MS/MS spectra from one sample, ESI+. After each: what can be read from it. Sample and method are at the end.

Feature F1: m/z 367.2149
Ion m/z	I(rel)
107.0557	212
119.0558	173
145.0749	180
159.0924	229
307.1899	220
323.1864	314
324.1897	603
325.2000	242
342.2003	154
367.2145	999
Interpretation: Formula: undetermined. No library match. tR 6.4 min.

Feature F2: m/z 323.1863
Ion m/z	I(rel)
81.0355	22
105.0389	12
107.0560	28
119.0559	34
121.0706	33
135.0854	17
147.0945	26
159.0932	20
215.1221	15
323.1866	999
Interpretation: Formula: undetermined. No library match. tR 6.5 min.

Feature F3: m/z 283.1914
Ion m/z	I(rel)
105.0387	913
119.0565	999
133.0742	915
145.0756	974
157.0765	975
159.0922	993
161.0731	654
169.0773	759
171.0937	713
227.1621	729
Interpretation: By mass alone: 145.0756 C9H9N2+. Formula: undetermined. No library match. tR 6.5 min.

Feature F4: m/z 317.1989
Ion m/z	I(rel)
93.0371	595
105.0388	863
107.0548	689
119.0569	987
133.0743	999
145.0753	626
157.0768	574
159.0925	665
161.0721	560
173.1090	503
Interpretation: Formula: undetermined. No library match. tR 6.5 min.

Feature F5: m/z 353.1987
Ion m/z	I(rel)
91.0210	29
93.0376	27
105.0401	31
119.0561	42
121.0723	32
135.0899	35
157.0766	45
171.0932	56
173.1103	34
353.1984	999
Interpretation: Formula: undetermined. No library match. tR 6.5 min.

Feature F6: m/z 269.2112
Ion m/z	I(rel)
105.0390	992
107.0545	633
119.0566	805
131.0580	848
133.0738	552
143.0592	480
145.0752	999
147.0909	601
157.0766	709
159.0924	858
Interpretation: Formula: undetermined. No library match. tR 6.6 min.

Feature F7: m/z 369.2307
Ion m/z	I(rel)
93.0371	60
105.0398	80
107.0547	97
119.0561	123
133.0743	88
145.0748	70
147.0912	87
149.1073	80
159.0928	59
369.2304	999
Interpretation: By mass alone: 149.1073 C9H13N2+. Formula: undetermined. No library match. tR 6.6 min.

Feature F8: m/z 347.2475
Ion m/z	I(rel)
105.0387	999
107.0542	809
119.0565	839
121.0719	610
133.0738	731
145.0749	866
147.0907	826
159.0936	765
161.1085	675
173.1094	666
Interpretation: Formula: undetermined. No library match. tR 6.6 min.

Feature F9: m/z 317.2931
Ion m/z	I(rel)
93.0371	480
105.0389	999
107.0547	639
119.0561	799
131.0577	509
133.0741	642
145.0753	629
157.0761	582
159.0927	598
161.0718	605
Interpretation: Formula: undetermined. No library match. tR 6.6 min.

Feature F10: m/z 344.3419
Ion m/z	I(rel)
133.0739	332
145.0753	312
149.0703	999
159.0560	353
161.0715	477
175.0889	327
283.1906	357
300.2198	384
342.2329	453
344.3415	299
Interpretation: Formula: undetermined. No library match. tR 6.8 min.

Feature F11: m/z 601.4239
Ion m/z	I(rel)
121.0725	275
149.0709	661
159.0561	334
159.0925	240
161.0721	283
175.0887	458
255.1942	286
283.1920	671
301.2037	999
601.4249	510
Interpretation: Formula: undetermined. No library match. tR 6.8 min.

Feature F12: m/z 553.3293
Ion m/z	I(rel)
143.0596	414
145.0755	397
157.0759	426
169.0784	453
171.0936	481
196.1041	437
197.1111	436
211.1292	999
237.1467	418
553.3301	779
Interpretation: By mass alone: 145.0755 C9H9N2+. Formula: undetermined. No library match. tR 6.8 min.

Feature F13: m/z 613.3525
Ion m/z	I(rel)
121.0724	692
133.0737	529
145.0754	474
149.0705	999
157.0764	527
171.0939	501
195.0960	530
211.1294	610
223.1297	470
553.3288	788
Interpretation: Mass differences fit C2H4O2 to 553.3288. By mass alone: 149.0705 C8H9N2O+. Formula: undetermined. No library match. tR 6.9 min.

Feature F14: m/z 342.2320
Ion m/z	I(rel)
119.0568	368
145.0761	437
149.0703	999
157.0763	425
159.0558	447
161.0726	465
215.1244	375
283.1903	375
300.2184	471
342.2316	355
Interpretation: Formula: undetermined. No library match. tR 6.9 min.

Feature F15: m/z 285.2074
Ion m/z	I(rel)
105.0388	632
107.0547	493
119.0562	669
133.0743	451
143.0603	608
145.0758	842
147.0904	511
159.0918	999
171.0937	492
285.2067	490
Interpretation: By mass alone: 145.0758 C9H9N2+. Formula: undetermined. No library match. tR 7.0 min.

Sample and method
Species: Sarcophyton glaucum
Mass spectrometer: maXis
Extract: dichloromethane-methanol (1:1)
Material: soft coral, dried
Method: C18 reverse phase, ESI positive, maXis
Setting: marine, 5-30 m depth
Project: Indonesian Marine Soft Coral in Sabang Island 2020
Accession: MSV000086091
